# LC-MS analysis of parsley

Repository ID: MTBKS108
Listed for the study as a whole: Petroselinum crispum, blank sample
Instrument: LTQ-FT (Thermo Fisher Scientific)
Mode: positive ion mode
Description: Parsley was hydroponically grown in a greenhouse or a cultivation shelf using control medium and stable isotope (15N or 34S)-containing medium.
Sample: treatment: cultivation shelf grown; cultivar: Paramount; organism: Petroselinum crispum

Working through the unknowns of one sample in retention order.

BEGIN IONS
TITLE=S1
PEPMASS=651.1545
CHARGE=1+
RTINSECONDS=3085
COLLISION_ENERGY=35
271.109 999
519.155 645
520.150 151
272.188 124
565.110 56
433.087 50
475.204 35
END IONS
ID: Best ion formula, uncertain: C29H31O17+. A better scan would help confirm this.

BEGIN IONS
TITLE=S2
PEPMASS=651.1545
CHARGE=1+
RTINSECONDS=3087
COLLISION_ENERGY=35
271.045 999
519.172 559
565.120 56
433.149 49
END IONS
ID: Best ion formula, uncertain: C29H31O17+. A better scan would help confirm this.
Peaks:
- 271.045: C11H11O8+
- 433.149: C22H25O9+
- 565.120: C25H25O15+ loss of C4H6O2
Chance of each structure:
- 0.11 O=C(O)CC(=O)OCC1OC(Oc2cc3c(O)cc(O)cc3[o+]c2-c2ccc(O)cc2)C(OC2OCC(O)C(O)C2O)C(O)C1O as [M]+
- 0.04 Malonylapiin, O=C(O)CC(=O)OCC1OC(Oc2cc(O)c3c(=O)cc(-c4ccc(O)cc4)oc3c2)C(OC2OCC(O)(CO)C2O)C(O)C1O as [M+H]+
- 0.85 none of these

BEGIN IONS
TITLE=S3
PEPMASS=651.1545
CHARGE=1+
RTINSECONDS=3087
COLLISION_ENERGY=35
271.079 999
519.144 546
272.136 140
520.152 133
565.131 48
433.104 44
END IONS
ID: Best ion formula, uncertain: C29H31O17+. A better scan would help confirm this.
